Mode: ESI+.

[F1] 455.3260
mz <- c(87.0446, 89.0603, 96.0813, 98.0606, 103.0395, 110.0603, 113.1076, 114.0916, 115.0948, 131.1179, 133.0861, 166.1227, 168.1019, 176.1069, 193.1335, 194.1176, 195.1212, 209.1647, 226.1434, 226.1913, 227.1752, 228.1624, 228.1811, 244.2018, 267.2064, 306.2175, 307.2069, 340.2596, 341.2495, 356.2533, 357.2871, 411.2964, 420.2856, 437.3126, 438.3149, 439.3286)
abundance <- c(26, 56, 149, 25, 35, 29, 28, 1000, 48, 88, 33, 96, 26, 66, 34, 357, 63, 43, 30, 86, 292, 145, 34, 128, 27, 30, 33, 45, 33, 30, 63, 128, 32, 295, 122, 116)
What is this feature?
Small ions: 114.0916 C6H12NO+, 96.0813 C6H10N+, 89.0603 C4H9O2+. No formula scored well. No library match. RT = 137 s

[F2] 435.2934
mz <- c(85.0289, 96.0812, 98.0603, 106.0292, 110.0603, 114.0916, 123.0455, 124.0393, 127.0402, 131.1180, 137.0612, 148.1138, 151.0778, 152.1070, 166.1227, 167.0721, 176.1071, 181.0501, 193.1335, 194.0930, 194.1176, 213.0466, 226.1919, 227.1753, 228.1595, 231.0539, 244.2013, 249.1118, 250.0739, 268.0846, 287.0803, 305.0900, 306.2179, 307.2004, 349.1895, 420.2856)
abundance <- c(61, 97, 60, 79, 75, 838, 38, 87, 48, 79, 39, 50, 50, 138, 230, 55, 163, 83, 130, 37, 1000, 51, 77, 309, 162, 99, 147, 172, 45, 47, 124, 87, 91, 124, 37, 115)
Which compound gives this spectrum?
Small ions: 114.0916 C6H12NO+, 110.0603 C6H8NO+, 98.0603 C5H8NO+, 96.0812 C6H10N+, 85.0289 C4H5O2+. No formula scored well. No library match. RT = 138 s

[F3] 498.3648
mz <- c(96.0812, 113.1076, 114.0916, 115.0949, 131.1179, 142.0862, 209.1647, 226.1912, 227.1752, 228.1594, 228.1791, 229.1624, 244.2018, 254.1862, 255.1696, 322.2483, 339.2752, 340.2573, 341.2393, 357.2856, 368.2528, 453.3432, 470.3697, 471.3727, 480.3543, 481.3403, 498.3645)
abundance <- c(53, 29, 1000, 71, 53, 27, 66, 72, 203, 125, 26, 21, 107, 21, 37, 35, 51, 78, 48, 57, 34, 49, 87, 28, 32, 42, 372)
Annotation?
Likely formula C25H47N5O5 ([M+H]+, ion C25H48N5O5+). RT = 138 s.
Ranked candidates for C25H47N5O5 [M+H]+: NC(=O)CCCCCNC(=O)CCCCCNC(=O)CCCCCNC(=O)CCCCCNC=O (in silico) (0.18) | none of these (0.82)
Fragment ions: 498.3645: C25H48N5O5+ precursor | 481.3403: C25H45N4O5+ | 470.3697: C24H48N5O4+ | 453.3432: C24H45N4O4+ | 357.2856: C18H37N4O3+ | 340.2573: C13H34N5O5+ | 339.2752: C18H35N4O2+ | 244.2018: C12H26N3O2+ | 228.1594: C12H22NO3+ | 227.1752: C12H23N2O2+ | 226.1912: C12H24N3O+ | 209.1647: C12H21N2O+ | 131.1179: C6H15N2O+ | 114.0916: C6H12NO+ | 96.0812: C6H10N+

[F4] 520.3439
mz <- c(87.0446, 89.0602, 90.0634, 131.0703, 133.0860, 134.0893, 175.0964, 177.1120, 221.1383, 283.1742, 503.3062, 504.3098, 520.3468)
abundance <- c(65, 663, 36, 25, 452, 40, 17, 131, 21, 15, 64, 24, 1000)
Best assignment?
Tentative composition C25H47N5NaO5+. Another ion of the same compound would help confirm this. RT = 138 s.
Fragment ions: 520.3468: C25H47N5NaO5+ precursor | 87.0446: C4H7O2+

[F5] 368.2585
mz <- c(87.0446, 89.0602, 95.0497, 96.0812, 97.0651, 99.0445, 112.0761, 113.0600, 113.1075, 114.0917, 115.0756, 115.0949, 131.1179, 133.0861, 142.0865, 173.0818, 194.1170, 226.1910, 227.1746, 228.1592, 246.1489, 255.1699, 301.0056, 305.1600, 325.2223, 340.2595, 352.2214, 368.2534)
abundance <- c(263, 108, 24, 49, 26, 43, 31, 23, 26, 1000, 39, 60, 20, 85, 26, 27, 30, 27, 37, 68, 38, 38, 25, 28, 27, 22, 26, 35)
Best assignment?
Tentative composition C24H34NO2+. RT = 139 s.
Fragment ions: 114.0917: C6H12NO+ | 99.0445: C5H7O2+ | 96.0812: C6H10N+ | 87.0446: C4H7O2+

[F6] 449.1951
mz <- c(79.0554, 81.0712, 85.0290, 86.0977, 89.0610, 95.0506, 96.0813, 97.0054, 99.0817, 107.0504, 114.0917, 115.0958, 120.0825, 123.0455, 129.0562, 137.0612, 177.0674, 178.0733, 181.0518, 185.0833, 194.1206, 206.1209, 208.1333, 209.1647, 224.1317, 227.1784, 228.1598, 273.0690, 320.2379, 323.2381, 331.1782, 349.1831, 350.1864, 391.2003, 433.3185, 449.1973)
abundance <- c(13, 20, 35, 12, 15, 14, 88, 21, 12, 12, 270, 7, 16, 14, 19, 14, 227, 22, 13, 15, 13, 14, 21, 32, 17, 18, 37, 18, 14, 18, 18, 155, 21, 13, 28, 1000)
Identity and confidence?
Small ions: 114.0917 C6H12NO+, 96.0813 C6H10N+, 85.0290 C4H5O2+. No formula scored well. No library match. RT = 140 s

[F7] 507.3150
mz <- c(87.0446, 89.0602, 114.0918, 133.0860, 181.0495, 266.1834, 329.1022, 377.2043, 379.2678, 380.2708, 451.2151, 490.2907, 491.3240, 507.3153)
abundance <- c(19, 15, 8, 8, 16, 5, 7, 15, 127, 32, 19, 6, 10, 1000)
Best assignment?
Likely formula C24H44N4O6 ([M+Na]+, ion C24H44N4NaO6+). Likely class: Carboxylic acids and derivatives. Another ion of the same compound would help confirm this. RT = 140 s.
Fragment ions: 507.3153: C24H44N4NaO6+ precursor | 490.2907: C24H41N3NaO6+ | 379.2678: C18H36N4NaO3+ | 377.2043: C18H30N2NaO5+ | 266.1834: C12H25N3NaO2+ | 114.0918: C6H12NO+ | 87.0446: C4H7O2+

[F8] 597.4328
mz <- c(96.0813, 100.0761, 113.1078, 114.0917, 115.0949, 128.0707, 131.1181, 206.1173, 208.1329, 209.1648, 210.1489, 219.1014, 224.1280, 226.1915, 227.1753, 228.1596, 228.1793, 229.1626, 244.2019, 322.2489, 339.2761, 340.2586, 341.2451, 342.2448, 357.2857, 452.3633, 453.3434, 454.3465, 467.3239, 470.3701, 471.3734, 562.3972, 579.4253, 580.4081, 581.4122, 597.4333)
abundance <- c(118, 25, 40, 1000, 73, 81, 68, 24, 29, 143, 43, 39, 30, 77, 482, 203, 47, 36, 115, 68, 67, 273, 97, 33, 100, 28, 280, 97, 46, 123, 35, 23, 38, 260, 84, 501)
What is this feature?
Likely formula C30H56N6O6 ([M+H]+, ion C30H57N6O6+). RT = 143 s.
Ranked candidates for C30H56N6O6 [M+H]+: NC(=O)CCCCCNC(=O)CCCCCNC(=O)CCCCCNC(=O)CCCCCNC(=O)CCCCC(N)=O (in silico) (0.19) | none of these (0.81)
Fragment ions: 597.4333: C30H57N6O6+ precursor | 580.4081: C30H54N5O6+ | 470.3701: C24H48N5O4+ | 467.3239: C24H43N4O5+ | 453.3434: C24H45N4O4+ | 357.2857: C18H37N4O3+ | 341.2451: C18H33N2O4+ | 339.2761: C18H35N4O2+ | 322.2489: C18H32N3O2+ | 244.2019: C12H26N3O2+ | 228.1596: C12H22NO3+ | 227.1753: C12H23N2O2+ | 226.1915: C12H24N3O+ | 210.1489: C12H20NO2+ | 209.1648: C12H21N2O+ | 131.1181: C6H15N2O+ | 128.0707: C6H10NO2+ | 114.0917: C6H12NO+ | 96.0813: C6H10N+

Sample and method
Source given for the study: environmental samples
Acquired on: Q Exactive
Study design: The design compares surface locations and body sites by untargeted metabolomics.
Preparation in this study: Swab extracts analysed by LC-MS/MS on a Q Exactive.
Material: car surface swab
Study: MS Human habitat Group 3
Accession: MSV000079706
